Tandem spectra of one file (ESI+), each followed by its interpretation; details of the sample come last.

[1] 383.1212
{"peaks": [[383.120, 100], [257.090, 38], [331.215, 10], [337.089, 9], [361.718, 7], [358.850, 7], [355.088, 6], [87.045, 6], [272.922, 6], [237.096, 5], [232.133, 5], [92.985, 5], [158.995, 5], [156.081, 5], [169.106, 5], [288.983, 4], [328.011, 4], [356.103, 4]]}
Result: Tentative composition C18H20N2NaO6+. Another ion of the same compound would help confirm this. Elutes at 4.4 min.

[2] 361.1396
{"peaks": [[99.008, 100, "C4H3O3+"], [189.063, 21], [227.047, 14, "C12H7N2O3+"], [100.010, 13], [143.068, 13], [315.100, 12, "C16H15N2O5+ (C2H6O lost)"], [213.068, 12], [216.915, 11], [169.018, 10], [186.107, 9], [127.087, 9, "C6H11N2O+"], [219.116, 9, "C17H15+"], [269.055, 9], [351.979, 9], [118.964, 9], [215.039, 9], [250.176, 9], [172.051, 8]]}
Result: C18H21N2O6+; most likely C18H20N2O6 as [M+H]+. No structure assigned. (p = 0.75). Elutes at 4.4 min.

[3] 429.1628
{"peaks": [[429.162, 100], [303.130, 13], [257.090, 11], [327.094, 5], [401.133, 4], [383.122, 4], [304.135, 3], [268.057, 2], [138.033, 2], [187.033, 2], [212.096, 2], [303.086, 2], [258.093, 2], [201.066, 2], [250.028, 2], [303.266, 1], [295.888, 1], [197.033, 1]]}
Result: Losses from the precursor: C2H4 to 401.133, C2H6O to 383.122. Elutes at 4.7 min.

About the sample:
Mass spectrometer: maXis
Study design: Background analysis of catchall buccal swabs, run without human sample material, to characterise chemical background from the swab itself. Swab extracts and zero-volume injections were analysed by positive-mode LC-MS/MS.
Sample: method: C18 reversed phase, positive mode, LC-MS/MS, maXis Impact; run type: blank
Project: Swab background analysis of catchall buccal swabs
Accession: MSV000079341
